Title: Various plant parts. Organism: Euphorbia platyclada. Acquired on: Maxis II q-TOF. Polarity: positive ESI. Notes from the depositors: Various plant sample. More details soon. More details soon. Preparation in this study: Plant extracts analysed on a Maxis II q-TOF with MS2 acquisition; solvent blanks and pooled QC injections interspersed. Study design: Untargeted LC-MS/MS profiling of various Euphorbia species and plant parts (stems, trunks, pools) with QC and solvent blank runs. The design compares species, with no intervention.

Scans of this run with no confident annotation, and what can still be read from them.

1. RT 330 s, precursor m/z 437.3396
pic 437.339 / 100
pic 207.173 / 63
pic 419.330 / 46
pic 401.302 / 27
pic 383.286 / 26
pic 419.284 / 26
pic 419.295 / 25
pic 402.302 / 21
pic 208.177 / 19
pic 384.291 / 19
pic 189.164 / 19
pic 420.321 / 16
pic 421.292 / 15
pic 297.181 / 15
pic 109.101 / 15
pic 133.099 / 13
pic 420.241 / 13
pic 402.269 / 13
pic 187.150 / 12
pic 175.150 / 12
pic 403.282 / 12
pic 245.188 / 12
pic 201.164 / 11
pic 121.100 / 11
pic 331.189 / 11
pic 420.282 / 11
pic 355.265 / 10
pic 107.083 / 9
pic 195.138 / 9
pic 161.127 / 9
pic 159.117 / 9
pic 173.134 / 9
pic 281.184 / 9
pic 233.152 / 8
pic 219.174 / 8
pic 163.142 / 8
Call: Ion formula probably C30H45O2+. This scan alone may not settle the call.

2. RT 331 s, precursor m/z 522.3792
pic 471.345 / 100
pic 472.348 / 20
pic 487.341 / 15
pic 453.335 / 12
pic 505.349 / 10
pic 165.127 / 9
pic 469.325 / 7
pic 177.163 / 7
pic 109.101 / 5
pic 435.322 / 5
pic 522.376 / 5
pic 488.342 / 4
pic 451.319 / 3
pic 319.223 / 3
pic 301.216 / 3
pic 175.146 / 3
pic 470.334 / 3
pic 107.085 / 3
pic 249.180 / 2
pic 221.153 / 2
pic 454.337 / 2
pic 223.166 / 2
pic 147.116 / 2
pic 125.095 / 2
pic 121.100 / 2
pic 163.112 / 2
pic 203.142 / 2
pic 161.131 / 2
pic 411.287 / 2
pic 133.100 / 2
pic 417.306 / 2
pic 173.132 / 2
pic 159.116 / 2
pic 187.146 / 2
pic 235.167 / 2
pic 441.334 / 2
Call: C30H52NO6+; most likely C30H48O6 as [M+NH4]+. No structure assigned.

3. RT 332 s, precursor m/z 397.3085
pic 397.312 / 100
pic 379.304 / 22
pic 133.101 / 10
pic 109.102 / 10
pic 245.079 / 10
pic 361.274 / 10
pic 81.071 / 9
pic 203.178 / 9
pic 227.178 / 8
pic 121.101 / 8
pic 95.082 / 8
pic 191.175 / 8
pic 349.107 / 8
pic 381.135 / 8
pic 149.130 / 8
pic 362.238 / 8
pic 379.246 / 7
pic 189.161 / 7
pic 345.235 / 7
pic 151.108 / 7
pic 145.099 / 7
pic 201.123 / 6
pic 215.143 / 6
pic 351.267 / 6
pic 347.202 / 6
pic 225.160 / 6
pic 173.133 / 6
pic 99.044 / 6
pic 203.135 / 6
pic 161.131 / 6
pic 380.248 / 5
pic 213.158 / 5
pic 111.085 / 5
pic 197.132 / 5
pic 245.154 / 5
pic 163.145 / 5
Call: Ion formula probably C27H41O2+.
